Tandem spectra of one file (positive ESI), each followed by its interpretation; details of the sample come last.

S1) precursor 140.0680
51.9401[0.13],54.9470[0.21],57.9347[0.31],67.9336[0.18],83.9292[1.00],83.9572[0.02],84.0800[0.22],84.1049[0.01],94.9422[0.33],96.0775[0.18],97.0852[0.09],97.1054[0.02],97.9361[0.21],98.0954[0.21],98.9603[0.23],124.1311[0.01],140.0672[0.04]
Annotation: Reads as inorganic or metal-containing ion.

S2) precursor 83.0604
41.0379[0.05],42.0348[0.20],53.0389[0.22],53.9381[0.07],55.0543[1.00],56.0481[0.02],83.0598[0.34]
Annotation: Ion C4H7N2+, likely [M+H]+ of C4H6N2; structure open.

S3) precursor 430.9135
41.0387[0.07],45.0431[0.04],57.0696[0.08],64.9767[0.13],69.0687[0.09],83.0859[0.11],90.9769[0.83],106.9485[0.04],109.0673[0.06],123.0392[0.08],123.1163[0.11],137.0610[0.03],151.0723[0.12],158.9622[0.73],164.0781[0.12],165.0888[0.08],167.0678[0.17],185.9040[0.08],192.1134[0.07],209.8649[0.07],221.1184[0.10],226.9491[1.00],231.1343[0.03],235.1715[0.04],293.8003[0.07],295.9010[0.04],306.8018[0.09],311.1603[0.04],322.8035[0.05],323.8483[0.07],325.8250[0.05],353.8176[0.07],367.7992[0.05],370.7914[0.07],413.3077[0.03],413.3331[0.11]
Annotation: Fragments with one fitting formula: 123.1163 C9H15+, 83.0859 C6H11+, 69.0687 C5H9+, 57.0696 C4H9+, 41.0387 C3H5+.

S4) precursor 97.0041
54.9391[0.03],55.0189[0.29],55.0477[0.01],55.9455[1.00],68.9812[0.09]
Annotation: Reads as inorganic or metal-containing ion.

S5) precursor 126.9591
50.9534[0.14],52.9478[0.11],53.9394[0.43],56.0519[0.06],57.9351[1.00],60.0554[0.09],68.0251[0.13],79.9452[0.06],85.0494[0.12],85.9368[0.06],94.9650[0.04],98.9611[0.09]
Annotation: Reads as inorganic or metal-containing ion.

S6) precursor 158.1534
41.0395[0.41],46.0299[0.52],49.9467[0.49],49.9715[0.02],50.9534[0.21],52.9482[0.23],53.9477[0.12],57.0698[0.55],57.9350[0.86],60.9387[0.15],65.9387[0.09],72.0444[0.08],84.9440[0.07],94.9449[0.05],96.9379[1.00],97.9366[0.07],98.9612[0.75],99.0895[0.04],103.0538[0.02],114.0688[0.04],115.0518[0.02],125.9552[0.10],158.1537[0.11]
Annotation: Best ion formula, uncertain: C9H20NO+. This spectrum alone may not be enough to confirm it. Much of the strong signal is not assigned to this ion.

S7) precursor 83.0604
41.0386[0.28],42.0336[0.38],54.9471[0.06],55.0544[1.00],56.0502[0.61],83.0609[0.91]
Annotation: The ion is C4H7N2+.
Peaks:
m/z 41.0386 C3H5+
m/z 42.0336 C2H4N+
m/z 56.0502 C3H6N+
m/z 83.0609 precursor

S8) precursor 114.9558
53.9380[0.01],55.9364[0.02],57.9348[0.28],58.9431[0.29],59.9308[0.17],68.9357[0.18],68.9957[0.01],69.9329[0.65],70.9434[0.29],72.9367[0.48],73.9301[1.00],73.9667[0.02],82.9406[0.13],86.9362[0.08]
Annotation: Reads as inorganic or metal-containing ion.

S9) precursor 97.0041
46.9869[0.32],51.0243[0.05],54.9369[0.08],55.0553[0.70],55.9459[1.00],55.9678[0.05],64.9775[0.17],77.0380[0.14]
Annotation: Reads as inorganic or metal-containing ion.

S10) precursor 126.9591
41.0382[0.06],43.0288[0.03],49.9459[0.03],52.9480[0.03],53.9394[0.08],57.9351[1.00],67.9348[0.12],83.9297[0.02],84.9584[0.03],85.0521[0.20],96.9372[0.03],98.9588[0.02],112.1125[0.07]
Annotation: Reads as inorganic or metal-containing ion.

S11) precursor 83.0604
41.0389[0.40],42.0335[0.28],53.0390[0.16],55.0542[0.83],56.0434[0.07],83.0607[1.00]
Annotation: The ion is C4H7N2+.

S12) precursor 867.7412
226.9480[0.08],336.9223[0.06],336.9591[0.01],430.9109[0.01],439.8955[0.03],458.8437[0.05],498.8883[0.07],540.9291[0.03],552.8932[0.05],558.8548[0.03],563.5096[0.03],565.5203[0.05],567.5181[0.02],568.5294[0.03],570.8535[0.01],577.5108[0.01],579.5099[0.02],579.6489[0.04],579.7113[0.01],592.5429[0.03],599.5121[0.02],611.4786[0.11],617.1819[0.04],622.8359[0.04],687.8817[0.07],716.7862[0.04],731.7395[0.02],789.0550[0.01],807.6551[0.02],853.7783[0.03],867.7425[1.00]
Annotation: Best ion formula, uncertain: C56H99O6+.

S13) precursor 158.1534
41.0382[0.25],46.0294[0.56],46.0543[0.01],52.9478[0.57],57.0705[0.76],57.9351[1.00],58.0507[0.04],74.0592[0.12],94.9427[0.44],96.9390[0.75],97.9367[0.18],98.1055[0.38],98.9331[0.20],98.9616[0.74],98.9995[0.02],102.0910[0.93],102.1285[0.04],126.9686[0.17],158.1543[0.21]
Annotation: Ion C9H20NO+, likely [M+H]+ of C9H19NO; structure open. Much of the strong signal is not assigned to this ion.

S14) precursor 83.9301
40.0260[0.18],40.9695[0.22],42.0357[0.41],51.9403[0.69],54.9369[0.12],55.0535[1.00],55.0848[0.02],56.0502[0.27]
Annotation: No annotation.

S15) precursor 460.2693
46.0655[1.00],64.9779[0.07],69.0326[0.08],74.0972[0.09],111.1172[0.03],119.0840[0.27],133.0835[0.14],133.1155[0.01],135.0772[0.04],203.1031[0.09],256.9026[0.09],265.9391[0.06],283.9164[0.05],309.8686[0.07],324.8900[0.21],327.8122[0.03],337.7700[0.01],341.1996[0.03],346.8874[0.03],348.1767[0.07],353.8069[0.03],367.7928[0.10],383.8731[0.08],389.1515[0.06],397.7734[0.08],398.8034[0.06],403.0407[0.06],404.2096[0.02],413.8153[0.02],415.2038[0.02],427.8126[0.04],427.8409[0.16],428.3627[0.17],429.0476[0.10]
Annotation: Fragments with one fitting formula: 74.0972 C4H12N+, 46.0655 C2H8N+.

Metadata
Sample origin: Homo sapiens
Mass spectrometer: 6545 Q-TOF LC/MS
Study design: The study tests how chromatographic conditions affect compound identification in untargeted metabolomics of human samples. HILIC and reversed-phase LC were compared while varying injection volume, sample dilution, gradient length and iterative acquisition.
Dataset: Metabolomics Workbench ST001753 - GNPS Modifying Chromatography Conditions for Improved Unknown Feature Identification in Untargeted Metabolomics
Keywords: GNPS
